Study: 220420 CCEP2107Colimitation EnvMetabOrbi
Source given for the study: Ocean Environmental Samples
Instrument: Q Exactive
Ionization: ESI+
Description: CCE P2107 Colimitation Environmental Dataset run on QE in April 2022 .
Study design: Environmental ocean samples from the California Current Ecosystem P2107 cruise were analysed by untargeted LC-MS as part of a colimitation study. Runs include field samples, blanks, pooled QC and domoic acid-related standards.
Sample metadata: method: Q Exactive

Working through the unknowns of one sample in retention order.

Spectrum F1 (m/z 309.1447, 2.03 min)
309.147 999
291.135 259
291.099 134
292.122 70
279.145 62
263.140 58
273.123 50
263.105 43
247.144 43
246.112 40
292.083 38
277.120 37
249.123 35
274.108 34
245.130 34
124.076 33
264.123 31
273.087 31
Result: Losses from the precursor: H2O to 291.135, 2 H2O to 273.123, CH2O2 to 263.140, C2H4O2 to 249.123. Low-mass fragments fit 124.076 C7H10NO+.

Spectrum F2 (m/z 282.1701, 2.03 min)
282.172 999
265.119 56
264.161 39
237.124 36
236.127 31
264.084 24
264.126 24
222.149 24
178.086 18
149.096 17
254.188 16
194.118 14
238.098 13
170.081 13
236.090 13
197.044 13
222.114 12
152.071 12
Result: Ion formula probably C15H24NO4+.

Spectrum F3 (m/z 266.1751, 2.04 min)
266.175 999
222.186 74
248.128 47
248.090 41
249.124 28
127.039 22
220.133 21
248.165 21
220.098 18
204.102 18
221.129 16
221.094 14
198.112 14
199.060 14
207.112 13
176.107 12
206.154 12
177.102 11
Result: Ion formula C15H24NO3+; adduct and structure open. A better scan would help confirm this.

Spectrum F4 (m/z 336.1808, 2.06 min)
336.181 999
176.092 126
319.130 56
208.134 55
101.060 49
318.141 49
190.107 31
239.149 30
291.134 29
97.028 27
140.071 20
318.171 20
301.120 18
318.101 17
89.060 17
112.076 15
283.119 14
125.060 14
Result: Ion formula probably C18H26NO5+. This spectrum alone may not be enough to confirm it.
Assigned peaks: 336.181 = C18H26NO5+ precursor; 318.171 = C18H24NO4+ loss of H2O; 208.134 = C12H18NO2+ loss of C6H8O3; 190.107 = C8H16NO4+ loss of C10H10O; 176.092 = C7H14NO4+ loss of C11H12O; 125.060 = C7H9O2+; 101.060 = C5H9O2+; 97.028 = C5H5O2+

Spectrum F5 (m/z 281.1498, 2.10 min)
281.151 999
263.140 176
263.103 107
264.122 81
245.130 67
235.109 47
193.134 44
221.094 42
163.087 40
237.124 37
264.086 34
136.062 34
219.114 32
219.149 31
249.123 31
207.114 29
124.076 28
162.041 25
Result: Ion formula C14H21N2O4+; adduct and structure open. A better scan would help confirm this.
Assigned peaks: 281.151 = C14H21N2O4+ precursor; 264.122 = C14H18NO4+ loss of NH3; 263.140 = C14H19N2O3+ loss of H2O; 249.123 = C13H17N2O3+ loss of CH4O; 245.130 = C14H17N2O2+ loss of 2 H2O; 237.124 = C12H17N2O3+ loss of C2H4O; 235.109 = C12H15N2O3+ loss of C2H6O; 219.149 = C13H19N2O+ loss of CH2O3; 219.114 = C12H15N2O2+ loss of C2H6O2; 207.114 = C11H15N2O2+ loss of C3H6O2; 193.134 = C11H17N2O+ loss of C3H4O3; 163.087 = C9H11N2O+ loss of C5H10O3; 124.076 = C7H10NO+ loss of C7H11NO3

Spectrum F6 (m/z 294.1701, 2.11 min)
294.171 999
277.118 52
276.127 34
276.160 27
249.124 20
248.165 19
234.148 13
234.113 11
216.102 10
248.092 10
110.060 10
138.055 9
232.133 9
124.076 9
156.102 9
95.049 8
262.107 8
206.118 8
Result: Ion formula probably C16H24NO4+.
Assigned peaks: 294.171 = C16H24NO4+ precursor; 276.160 = C16H22NO3+ loss of H2O; 248.165 = C15H22NO2+ loss of CH2O2; 234.113 = C13H16NO3+ loss of C3H8O; 232.133 = C14H18NO2+ loss of C2H6O2; 216.102 = C13H14NO2+ loss of C3H10O2; 206.118 = C12H16NO2+ loss of C4H8O2; 156.102 = C8H14NO2+ loss of C8H10O2; 138.055 = C7H8NO2+ loss of C9H16O2; 124.076 = C7H10NO+ loss of C9H14O3; 110.060 = C6H8NO+ loss of C10H16O3; 95.049 = C6H7O+ loss of C10H17NO3

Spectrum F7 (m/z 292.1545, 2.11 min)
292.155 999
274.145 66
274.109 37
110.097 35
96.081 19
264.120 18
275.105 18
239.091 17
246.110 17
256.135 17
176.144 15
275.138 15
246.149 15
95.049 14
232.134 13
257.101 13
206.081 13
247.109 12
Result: Ion C16H22NO4+, likely [M+H]+ of C16H21NO4; structure open.
Assigned peaks: 292.155 = C16H22NO4+ precursor; 246.149 = C15H20NO2+ loss of CH2O2; 232.134 = C14H18NO2+ loss of C2H4O2; 206.081 = C11H12NO3+ loss of C5H10O; 176.144 = C12H18N+ loss of C4H4O4; 110.097 = C7H12N+ loss of C9H10O4; 96.081 = C6H10N+ loss of C10H12O4; 95.049 = C6H7O+ loss of C10H15NO3

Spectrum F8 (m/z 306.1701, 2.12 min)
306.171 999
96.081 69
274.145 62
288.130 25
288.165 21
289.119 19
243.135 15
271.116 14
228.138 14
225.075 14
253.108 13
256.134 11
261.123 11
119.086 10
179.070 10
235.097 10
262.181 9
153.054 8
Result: Ion C17H24NO4+, likely [M+H]+ of C17H23NO4; structure open.
Structure candidates for C17H23NO4 [M+H]+, most likely first: COC1CC=C2CCN3CCCC4(O)COC(=O)C=C4C23C1, p=0.18; none of these, p=0.82
Assigned peaks: 306.171 = C17H24NO4+ precursor; 274.145 = C16H20NO3+ loss of CH4O; 262.181 = C16H24NO2+ loss of CO2; 256.134 = C16H18NO2+ loss of CH6O2; 235.097 = C13H15O4+ loss of C4H9N; 228.138 = C15H18NO+ loss of C2H6O3; 179.070 = C10H11O3+ loss of C7H13NO; 153.054 = C8H9O3+ loss of C9H15NO; 119.086 = C9H11+ loss of C8H13NO4; 96.081 = C6H10N+

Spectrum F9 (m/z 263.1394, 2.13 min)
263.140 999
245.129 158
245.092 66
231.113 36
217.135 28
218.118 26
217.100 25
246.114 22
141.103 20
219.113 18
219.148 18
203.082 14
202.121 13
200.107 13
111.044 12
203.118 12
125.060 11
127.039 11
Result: Ion formula probably C14H19N2O3+.
Assigned peaks: 263.140 = C14H19N2O3+ precursor; 245.129 = C14H17N2O2+ loss of H2O; 231.113 = C13H15N2O2+ loss of CH4O; 219.113 = C12H15N2O2+ loss of C2H4O; 218.118 = C13H16NO2+ loss of CH3NO; 203.118 = C12H15N2O+ loss of C2H4O2; 203.082 = C11H11N2O2+ loss of C3H8O; 200.107 = C13H14NO+ loss of CH5NO2; 141.103 = C7H13N2O+ loss of C7H6O2; 127.039 = C6H7O3+ loss of C8H12N2; 125.060 = C7H9O2+ loss of C7H10N2O; 111.044 = C6H7O2+ loss of C8H12N2O

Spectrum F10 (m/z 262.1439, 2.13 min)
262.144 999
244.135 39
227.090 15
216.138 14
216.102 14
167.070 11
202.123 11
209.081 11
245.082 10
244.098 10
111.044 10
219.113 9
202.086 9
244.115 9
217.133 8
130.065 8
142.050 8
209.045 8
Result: Ion C15H20NO3+, likely [M+H]+ of C15H19NO3; structure open.
Assigned peaks: 262.144 = C15H20NO3+ precursor; 216.138 = C14H18NO+ loss of CH2O2; 216.102 = C13H14NO2+ loss of C2H6O; 202.123 = C13H16NO+ loss of C2H4O2; 202.086 = C12H12NO2+ loss of C3H8O; 167.070 = C9H11O3+ loss of C6H9N; 142.050 = C6H8NO3+ loss of C9H12; 130.065 = C9H8N+ loss of C6H12O3; 111.044 = C6H7O2+ loss of C9H13NO

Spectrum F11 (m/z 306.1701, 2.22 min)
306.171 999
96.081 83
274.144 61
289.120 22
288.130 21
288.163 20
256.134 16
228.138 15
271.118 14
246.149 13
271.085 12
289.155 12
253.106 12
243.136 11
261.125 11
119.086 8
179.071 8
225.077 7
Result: Tentatively COC1CC=C2CCN3CCCC4(O)COC(=O)C=C4C23C1 or a related isomer (C17H23NO4, [M+H]+).
Structure candidates for C17H23NO4 [M+H]+, most likely first: COC1CC=C2CCN3CCCC4(O)COC(=O)C=C4C23C1, p=0.18; none of these, p=0.82
Assigned peaks: 306.171 = C17H24NO4+ precursor; 274.144 = C16H20NO3+ loss of CH4O; 256.134 = C16H18NO2+ loss of CH6O2; 246.149 = C15H20NO2+ loss of C2H4O2; 228.138 = C15H18NO+ loss of C2H6O3; 179.071 = C10H11O3+ loss of C7H13NO; 119.086 = C9H11+ loss of C8H13NO4; 96.081 = C6H10N+

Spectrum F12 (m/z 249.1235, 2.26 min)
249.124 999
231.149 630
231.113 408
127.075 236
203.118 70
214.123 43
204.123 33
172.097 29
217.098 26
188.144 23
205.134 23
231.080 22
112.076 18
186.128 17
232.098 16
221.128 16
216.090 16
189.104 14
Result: Ion formula C13H17N2O3+; adduct and structure open.
Structure candidates, most likely first: CC(NCCc1c[nH]c2ccc(O)cc12)C(=O)O as [M+H]+, p=0.05; jenamidine B, CC(=CC(C)O)C1=CC(=O)N2CCCC(=O)C2(O)N1 as [M+H-H2O]+, p=0.04; Cc1c(CO)c2c(n1C)C(=O)C=C(N(C)C)C2=O as [M+H]+, p=0.03; none of these, p=0.88
Assigned peaks: 249.124 = C13H17N2O3+ precursor; 231.113 = C13H15N2O2+ loss of H2O; 217.098 = C12H13N2O2+ loss of CH4O; 203.118 = C12H15N2O+ loss of CH2O2; 172.097 = C8H14NO3+ loss of C5H3N; 127.075 = C7H11O2+ loss of C6H6N2O

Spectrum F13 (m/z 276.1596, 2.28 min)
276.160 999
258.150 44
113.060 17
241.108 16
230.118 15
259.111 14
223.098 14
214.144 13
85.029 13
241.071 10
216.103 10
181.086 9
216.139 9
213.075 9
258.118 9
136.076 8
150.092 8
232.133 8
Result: Ion formula C16H22NO3+; adduct and structure open.
Assigned peaks: 276.160 = C16H22NO3+ precursor; 232.133 = C14H18NO2+ loss of C2H4O; 230.118 = C14H16NO2+ loss of C2H6O; 216.139 = C14H18NO+ loss of C2H4O2; 216.103 = C13H14NO2+ loss of C3H8O; 181.086 = C10H13O3+ loss of C6H9N; 150.092 = C9H12NO+ loss of C7H10O2; 136.076 = C8H10NO+ loss of C8H12O2; 113.060 = C6H9O2+ loss of C10H13NO; 85.029 = C4H5O2+ loss of C12H17NO

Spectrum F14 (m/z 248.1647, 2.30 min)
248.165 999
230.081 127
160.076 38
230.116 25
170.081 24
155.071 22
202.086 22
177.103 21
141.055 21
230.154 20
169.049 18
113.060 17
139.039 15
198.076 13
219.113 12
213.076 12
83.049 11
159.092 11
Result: Ion formula probably C15H22NO2+.

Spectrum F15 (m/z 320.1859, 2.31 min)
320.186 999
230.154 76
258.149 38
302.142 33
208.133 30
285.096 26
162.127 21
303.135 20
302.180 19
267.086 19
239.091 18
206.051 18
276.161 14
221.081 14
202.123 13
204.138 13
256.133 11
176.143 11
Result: Ion formula probably C18H26NO4+.
Assigned peaks: 320.186 = C18H26NO4+ precursor; 258.149 = C16H20NO2+ loss of C2H6O2; 256.133 = C16H18NO2+ loss of C2H8O2; 230.154 = C15H20NO+ loss of C3H6O3; 221.081 = C12H13O4+ loss of C6H13N; 208.133 = C12H18NO2+ loss of C6H8O2; 204.138 = C13H18NO+ loss of C5H8O3; 202.123 = C13H16NO+ loss of C5H10O3; 176.143 = C12H18N+ loss of C6H8O4; 162.127 = C11H16N+ loss of C7H10O4
